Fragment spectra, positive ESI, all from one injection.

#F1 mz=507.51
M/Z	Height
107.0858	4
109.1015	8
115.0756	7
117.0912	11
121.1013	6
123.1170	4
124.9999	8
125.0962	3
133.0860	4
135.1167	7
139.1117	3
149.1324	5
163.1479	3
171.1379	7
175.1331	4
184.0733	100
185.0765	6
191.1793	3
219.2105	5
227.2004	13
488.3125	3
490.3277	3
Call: By mass alone: 135.1167 C10H15+, 121.1013 C9H13+, 115.0756 C6H11O2+, 109.1015 C8H13+. Retention time: 1993 s.

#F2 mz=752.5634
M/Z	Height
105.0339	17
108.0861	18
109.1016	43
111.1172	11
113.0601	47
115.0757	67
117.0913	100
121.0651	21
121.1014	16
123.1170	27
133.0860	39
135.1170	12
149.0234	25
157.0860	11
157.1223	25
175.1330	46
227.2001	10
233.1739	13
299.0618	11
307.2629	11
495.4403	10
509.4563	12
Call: By mass alone: 123.1170 C9H15+, 117.0913 C6H13O2+, 115.0757 C6H11O2+, 113.0601 C6H9O2+, 109.1016 C8H13+. Retention time: 1997 s.

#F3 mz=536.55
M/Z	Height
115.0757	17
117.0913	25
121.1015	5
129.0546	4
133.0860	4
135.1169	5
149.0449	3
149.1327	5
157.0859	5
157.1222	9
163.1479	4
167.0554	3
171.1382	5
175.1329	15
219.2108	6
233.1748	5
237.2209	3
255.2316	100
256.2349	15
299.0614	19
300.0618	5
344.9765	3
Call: By mass alone: 135.1169 C10H15+, 121.1015 C9H13+, 117.0913 C6H13O2+, 115.0757 C6H11O2+. Retention time: 1994 s.

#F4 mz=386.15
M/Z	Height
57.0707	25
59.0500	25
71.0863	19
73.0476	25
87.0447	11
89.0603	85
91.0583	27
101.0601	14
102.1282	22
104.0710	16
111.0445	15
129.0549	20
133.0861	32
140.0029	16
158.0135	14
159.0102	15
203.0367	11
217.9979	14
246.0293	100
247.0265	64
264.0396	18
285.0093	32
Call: By mass alone: 102.1282 C6H16N+, 89.0603 C4H9O2+, 71.0863 C5H11+, 59.0500 C3H7O+, 57.0707 C4H9+. Often a marker: 89.0603 (polyethylene glycol unit); isomers are possible. Retention time: 1995 s.

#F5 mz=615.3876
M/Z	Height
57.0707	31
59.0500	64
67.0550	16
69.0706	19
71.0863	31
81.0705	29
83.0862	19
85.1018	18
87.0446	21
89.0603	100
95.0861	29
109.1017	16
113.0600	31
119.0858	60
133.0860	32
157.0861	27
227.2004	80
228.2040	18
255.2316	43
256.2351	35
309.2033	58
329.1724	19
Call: By mass alone: 119.0858 C9H11+, 89.0603 C4H9O2+, 71.0863 C5H11+, 59.0500 C3H7O+, 57.0707 C4H9+. Often a marker: 89.0603 (polyethylene glycol unit); isomers are possible. Retention time: 1994 s.

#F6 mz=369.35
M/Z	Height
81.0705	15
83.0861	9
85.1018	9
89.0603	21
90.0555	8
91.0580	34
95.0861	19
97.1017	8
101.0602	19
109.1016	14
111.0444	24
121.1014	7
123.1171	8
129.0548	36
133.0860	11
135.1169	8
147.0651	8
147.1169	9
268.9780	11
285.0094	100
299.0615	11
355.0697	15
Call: By mass alone: 111.0444 C6H7O2+, 101.0602 C5H9O2+, 95.0861 C7H11+, 89.0603 C4H9O2+, 81.0705 C6H9+. Often a marker: 89.0603 (polyethylene glycol unit); isomers are possible. Retention time: 1993 s.

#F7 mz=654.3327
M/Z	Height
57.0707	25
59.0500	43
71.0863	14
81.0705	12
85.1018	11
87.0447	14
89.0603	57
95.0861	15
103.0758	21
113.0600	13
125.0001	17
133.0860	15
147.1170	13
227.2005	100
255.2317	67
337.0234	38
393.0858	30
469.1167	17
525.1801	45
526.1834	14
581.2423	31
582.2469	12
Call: By mass alone: 103.0758 C5H11O2+, 95.0861 C7H11+, 89.0603 C4H9O2+, 59.0500 C3H7O+, 57.0707 C4H9+. Often a marker: 89.0603 (polyethylene glycol unit); isomers are possible. Retention time: 1996 s.

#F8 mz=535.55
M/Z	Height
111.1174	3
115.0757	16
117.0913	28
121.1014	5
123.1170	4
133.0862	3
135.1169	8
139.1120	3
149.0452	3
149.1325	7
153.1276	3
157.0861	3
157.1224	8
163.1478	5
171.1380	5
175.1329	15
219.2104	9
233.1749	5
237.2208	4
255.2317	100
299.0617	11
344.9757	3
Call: By mass alone: 149.1325 C11H17+, 135.1169 C10H15+, 121.1014 C9H13+, 117.0913 C6H13O2+, 115.0757 C6H11O2+. Retention time: 1996 s.

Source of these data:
Organism or sample type: Theonella swinhoei
Acquired on: Q Exactive
Preparation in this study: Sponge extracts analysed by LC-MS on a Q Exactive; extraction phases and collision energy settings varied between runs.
Dataset: Theonella swinhoei (white chemotype)
Repository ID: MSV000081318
